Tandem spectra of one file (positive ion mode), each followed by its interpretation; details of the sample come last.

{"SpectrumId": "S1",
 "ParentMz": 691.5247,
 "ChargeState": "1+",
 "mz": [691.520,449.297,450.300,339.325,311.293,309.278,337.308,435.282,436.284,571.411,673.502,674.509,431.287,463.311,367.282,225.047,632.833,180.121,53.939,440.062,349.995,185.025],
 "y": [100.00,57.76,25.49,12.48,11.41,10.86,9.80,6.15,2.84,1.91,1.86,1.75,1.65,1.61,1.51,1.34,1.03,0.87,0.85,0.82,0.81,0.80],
 "annotation": ["precursor","C23H42N2NaO5+","","C22H43O2+","C20H39O2+","C20H37O2+","C22H41O2+","C22H40N2NaO5+","","","","","","","","","","","","","",""]}
Likely formula C38H72N2O7 ([M+Na]+, ion C38H72N2NaO7+). It comes off at 13.5 min.
Candidates for C38H72N2O7 [M+Na]+, with the chance of each: CC(C)CCCCCCCCCCCC(=O)OC(CCCCCCCCCCCC(C)C)CC(=O)NCCC(=O)NC(CO)C(=O)O: 0.10 | COC(=O)C(CO)NC(=O)CNC(=O)CC(CCCCCCCCCCCC(C)C)OC(=O)CCCCCCCCCCCC(C)C (in silico): 0.10 | CC(C)CCCCCCCCCCCC(=O)OC(CCCCCCCCCCCC(C)C)CC(=O)NCC(=O)NC(C(=O)O)C(C)O: 0.04 | CC(C)CCCCCCCCCCCCC(CC(=O)NCC(=O)NC(CO)C(=O)O)OC(=O)CCCCCCCCCCCC(C)C (in silico): 0.03 | other: 0.73

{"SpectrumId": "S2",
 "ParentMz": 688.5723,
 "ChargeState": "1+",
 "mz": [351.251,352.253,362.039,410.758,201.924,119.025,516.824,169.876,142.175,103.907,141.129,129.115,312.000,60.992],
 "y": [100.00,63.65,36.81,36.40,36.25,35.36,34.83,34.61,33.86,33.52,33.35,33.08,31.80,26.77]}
Tentative composition C39H78NO8+. A better scan would help confirm this. It comes off at 12.2 min.

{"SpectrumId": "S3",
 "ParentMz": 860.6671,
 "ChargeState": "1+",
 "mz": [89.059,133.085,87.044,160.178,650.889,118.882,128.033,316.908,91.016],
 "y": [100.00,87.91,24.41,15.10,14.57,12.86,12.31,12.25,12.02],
 "annotation": ["C4H9O2+","C6H13O3+","C4H7O2+","","","","","",""]}
Likely formula C44H90O14 ([M+NH4]+, ion C44H94NO14+). It comes off at 11.5 min.
Candidates for C44H90O14 [M+NH4]+, with the chance of each: CCCCCCCCCCCCCCCCCCOCCOCCOCCOCCOCCOCCOCCOCCOCCOCCOCCOCCOCCO: 0.46 | other: 0.54

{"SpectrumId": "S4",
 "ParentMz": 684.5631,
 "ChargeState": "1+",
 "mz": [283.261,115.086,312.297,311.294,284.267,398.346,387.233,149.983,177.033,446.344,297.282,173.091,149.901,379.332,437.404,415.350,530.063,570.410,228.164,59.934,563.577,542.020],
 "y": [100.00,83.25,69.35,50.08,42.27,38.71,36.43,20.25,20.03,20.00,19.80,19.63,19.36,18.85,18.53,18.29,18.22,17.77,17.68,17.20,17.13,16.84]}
Composition C36H78NO10+; not identified further. A better scan would help confirm this. It comes off at 11.6 min.

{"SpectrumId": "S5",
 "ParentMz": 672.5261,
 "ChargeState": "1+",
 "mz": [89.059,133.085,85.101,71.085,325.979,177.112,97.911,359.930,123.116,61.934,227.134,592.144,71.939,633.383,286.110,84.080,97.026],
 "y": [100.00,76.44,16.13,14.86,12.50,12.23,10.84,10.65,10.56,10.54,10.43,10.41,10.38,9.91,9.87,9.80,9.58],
 "annotation": ["C4H9O2+","C6H13O3+","C6H13+","C5H11+","","C8H17O4+","","","C9H15+","","","","","","","",""]}
Tentatively CCCCCCCCCCCCCCOCCOCCOCCOCCOCCOCCOCCOCCOCCOCCO or a related isomer (C34H70O11, [M+NH4]+). Likely class: Organooxygen compounds. It comes off at 12.2 min.
Candidates for C34H70O11 [M+NH4]+, with the chance of each: CCCCCCCCCCCCCCOCCOCCOCCOCCOCCOCCOCCOCCOCCOCCO: 0.16 | other: 0.84

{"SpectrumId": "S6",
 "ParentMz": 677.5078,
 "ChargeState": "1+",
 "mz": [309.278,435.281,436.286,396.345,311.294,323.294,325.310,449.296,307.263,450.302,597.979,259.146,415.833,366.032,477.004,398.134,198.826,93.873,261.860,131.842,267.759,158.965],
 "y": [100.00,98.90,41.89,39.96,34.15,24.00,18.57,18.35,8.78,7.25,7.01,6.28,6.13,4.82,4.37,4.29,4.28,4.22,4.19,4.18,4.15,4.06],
 "annotation": ["C20H37O2+","C22H40N2NaO5+","","C24H46NO3+","","C21H39O2+","","C23H42N2NaO5+","C20H35O2+","","","C20H19+","","","","","","","","","",""]}
Likely formula C37H70N2O7 ([M+Na]+, ion C37H70N2NaO7+). Likely class: Carboxylic acids and derivatives. A better scan would help confirm this. It comes off at 13.0 min.
Candidates for C37H70N2O7 [M+Na]+, with the chance of each: CC(C)CCCCCCCCCCCC(=O)OC(CCCCCCCCCCCC(C)C)CC(=O)NCC(=O)NC(CO)C(=O)O: 0.39 | NAGlySer 15:0/17:0, CCCCCCCCCCCCCCC(=O)OC(CCCCCCCC)CCCCCCCC(=O)NCC(=O)NC(CO)C(=O)O: 0.06 | CCCC(C)CCCCCCCCCC(CC(=O)NCC(=O)NC(CO)C(=O)O)OC(=O)CCCCCCCCCCCC(C)C: 0.04 | other: 0.51

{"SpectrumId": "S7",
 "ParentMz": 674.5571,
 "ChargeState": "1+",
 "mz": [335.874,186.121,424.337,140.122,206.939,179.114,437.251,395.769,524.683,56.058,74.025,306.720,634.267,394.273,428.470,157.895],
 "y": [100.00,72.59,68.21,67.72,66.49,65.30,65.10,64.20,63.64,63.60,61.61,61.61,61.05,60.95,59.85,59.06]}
Composition C38H76NO8+; not identified further. A better scan would help confirm this. It comes off at 12.0 min.

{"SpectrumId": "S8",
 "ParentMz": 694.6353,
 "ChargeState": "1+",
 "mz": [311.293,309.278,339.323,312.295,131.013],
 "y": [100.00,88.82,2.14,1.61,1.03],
 "annotation": ["C20H39O2+","C20H37O2+","","",""]}
Tentative composition C43H84NO5+. It comes off at 11.9 min.

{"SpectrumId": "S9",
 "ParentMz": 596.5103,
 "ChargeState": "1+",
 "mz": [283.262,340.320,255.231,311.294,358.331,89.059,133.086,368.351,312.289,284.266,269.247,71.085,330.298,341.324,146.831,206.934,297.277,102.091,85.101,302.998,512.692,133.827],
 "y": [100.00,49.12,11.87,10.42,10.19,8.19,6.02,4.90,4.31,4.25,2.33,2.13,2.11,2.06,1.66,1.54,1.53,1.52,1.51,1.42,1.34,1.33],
 "annotation": ["C18H35O2+","","C16H31O2+","","","","","","C19H38NO2+","","","","","","","","","","","","",""]}
Tentative composition C32H70NO8+. It comes off at 11.7 min.
Candidates for C32H66O8 [M+NH4]+, with the chance of each: CCCCCCCCCCCCCCCCCCOCCOCCOCCOCCOCCOCCOCCO: 0.48 | other: 0.52

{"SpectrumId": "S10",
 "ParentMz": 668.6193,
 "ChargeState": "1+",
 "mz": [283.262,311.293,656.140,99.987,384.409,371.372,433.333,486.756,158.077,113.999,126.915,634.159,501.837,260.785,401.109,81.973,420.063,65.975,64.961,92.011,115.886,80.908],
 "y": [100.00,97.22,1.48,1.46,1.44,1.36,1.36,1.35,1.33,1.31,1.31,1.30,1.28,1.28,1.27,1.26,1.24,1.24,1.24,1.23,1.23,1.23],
 "annotation": ["C18H35O2+","C20H39O2+","","","","","","","","","","","","","","","","","","","",""]}
Tentative composition C41H82NO5+. It comes off at 11.8 min.

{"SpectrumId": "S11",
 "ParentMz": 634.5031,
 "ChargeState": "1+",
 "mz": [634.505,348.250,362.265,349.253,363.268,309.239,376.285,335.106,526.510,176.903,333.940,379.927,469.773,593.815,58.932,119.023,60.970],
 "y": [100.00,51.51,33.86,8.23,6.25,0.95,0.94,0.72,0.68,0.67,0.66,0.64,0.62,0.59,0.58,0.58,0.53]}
Candidate ion formulas, none certain: C38H68NO6+, score 0.11. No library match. It comes off at 13.5 min.

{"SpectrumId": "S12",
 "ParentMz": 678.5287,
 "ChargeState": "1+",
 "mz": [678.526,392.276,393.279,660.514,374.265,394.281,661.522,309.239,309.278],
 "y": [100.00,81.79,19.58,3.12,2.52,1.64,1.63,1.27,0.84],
 "annotation": ["precursor","C21H39NNaO4+","","","","","","",""]}
Likely formula C38H73NO7 ([M+Na]+, ion C38H73NNaO7+). It comes off at 13.5 min.

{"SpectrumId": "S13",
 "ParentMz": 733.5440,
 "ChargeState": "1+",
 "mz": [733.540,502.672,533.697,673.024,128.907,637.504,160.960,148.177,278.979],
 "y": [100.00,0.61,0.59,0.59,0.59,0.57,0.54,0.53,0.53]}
Tentative composition C38H78NaO11+. Another ion of the same compound would help confirm this. It comes off at 11.6 min.

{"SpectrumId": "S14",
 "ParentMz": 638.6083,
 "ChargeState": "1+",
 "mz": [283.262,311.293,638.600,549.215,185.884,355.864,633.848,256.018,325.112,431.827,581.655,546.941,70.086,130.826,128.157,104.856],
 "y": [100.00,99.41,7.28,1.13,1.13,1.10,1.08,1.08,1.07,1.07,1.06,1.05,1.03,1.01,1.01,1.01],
 "annotation": ["C18H35O2+","C20H39O2+","precursor","","","","","","","","","","","","",""]}
Tentative composition C40H80NO4+. It comes off at 12.0 min.

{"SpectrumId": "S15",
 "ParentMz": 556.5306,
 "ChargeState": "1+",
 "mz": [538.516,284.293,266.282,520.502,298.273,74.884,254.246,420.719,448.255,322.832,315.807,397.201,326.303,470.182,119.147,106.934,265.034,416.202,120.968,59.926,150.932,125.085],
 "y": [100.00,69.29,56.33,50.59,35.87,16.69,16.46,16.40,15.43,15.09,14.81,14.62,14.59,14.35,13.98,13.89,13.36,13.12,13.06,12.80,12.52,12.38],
 "annotation": ["C34H68NO3+ loss of H2O","C18H38NO+","C18H36N+","","C18H36NO2+","","C16H32NO+","","","","","","","","","","","","","","",""]}
Probably Cer 34:0;O3, C34H69NO4, as [M+H]+. It comes off at 13.4 min.

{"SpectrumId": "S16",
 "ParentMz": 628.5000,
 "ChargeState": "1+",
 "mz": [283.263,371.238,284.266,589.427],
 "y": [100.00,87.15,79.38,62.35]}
Composition C32H70NO10+; not identified further. A better scan would help confirm this. It comes off at 12.1 min.

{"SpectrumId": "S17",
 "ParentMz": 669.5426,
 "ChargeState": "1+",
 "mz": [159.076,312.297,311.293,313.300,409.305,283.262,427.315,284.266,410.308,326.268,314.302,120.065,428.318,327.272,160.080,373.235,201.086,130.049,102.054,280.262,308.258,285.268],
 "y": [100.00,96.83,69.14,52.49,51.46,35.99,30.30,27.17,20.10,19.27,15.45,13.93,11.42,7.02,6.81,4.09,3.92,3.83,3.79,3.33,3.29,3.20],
 "annotation": ["C6H11N2O3+","","C20H39O2+","","C23H41N2O4+","C18H35O2+","C23H43N2O5+","","","C19H36NO3+","","C4H10NO3+","","","","","","","","","",""]}
Tentative composition C38H73N2O7+. It comes off at 13.3 min.
Candidates for C38H72N2O7 [M+H]+, with the chance of each: CC(C)CCCCCCCCCCCC(=O)OC(CCCCCCCCCCCC(C)C)CC(=O)NCC(=O)NC(C(=O)O)C(C)O: 0.28 | other: 0.72

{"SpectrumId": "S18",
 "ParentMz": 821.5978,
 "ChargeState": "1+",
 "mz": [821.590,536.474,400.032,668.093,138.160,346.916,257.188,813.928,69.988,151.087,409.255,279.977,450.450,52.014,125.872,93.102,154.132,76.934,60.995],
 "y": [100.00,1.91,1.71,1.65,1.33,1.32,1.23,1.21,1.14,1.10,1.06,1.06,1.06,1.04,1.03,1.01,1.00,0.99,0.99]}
Composition C42H86NaO13+; not identified further. Another ion of the same compound would help confirm this. It comes off at 11.6 min.

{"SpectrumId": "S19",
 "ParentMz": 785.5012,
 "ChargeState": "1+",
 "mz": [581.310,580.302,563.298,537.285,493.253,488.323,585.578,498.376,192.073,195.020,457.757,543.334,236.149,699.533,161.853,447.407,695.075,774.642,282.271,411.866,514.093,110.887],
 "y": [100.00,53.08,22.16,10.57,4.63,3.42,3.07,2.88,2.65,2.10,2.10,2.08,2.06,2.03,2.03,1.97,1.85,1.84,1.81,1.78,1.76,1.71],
 "annotation": ["C35H41N4O4+","C35H40N4O4+•","C35H39N4O3+","","","","","","","","","","","","","","","","","","",""]}
Likely formula C50H64N4O4 ([M+H]+, ion C50H65N4O4+). Likely class: Tetrapyrroles and derivatives. It comes off at 12.8 min.
Candidates for C50H64N4O4 [M+H]+, with the chance of each: CCCC1=C(C)c2cc3nc(cc4[nH]c(c5c6[nH]c(cc1n2)c(CC)c6C(O)=C5)C(CCC(=O)OCC=C(C)CCC=C(C)CCC=C(C)C)C4C)C(C)=C3C(C)O: 0.26 | CCC1=C(C)c2cc3[nH]c(c(C)c4nc(c5c6[nH]c(cc1n2)c(CC)c6C(=O)C5)C(CCC(=O)OCC=C(C)CCC=C(C)CCC=C(C)C)C4C)c(C)c3C(C)O: 0.24 | CC(C)=CCCC(C)=CCCC(C)=CCOC(=O)CCC1c2nc(cc3[nH]c(cc4nc(cc5[nH]c6c2CC(=O)c6c5C)C(CC(C)C)=C4C)c(C(C)O)c3C)C1C: 0.07 | other: 0.43

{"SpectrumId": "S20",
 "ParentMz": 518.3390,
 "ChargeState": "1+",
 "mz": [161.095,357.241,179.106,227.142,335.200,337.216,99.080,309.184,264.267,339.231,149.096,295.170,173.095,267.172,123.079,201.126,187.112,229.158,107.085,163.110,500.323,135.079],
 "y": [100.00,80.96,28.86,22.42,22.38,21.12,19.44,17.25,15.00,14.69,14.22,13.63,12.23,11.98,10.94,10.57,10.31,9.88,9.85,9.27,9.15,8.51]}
Low-mass fragments fit 149.096 C10H13O+, 107.085 C8H11+, 99.080 C6H11O+. No confident formula. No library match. It comes off at 12.2 min.

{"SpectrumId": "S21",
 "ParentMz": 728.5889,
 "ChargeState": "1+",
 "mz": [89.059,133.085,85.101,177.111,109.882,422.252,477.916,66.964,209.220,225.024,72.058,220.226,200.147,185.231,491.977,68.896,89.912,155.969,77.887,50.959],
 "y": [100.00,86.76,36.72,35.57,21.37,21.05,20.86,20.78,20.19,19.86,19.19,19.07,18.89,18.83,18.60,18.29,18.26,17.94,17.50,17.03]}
Likely formula C38H78O11 ([M+NH4]+, ion C38H82NO11+). It comes off at 11.6 min.

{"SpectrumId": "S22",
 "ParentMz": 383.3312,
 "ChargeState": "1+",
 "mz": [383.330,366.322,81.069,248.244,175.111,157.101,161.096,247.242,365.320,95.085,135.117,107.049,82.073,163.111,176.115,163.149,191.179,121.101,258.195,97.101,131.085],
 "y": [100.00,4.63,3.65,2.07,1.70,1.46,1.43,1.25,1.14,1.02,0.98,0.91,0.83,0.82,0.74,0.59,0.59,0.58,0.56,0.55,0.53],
 "annotation": ["precursor","","C6H9+","","C12H15O+","C12H13+","C11H13O+","","","C7H11+","C10H15+","C7H7O+","","C11H15O+","","","C14H23+","C9H13+","","C7H13+","C10H11+"]}
Likely formula C27H42O ([M+H]+, ion C27H43O+). Likely class: Steroids and steroid derivatives. It comes off at 12.7 min.
Candidates for C27H42O [M+H]+, with the chance of each: 3,5-cholestadien-7-one, CC(C)CCCC(C)C1CCC2C3C(=O)C=C4C=CCCC4(C)C3CCC12C: 0.16 | CC(C)CCCC(C)C1CCC2C3=CCC4=CC(=O)CCC4(C)C3CCC21C: 0.13 | CC(C)=CCCC(C)C(C)C1(C)CCC2C(C=CC3=CC(=O)CCC32C)C1C: 0.05 | Cholest-4,6-Dien-3-One, CC(C)CCCC(C)C1CCC2C3C=CC4=CC(=O)CCC4(C)C3CCC12C: 0.04 | other: 0.62

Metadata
Source given for the study: environmental samples
Acquired on: LTQ Orbitrap Elite
Material: seawater or river water
Site: Tijuana River
Method: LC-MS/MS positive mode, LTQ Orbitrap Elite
Setting: river water (Tijuana River)
Latitude and longitude as deposited: 32.55 N, 117.08 W
Extract: PPL solid-phase extraction
Project: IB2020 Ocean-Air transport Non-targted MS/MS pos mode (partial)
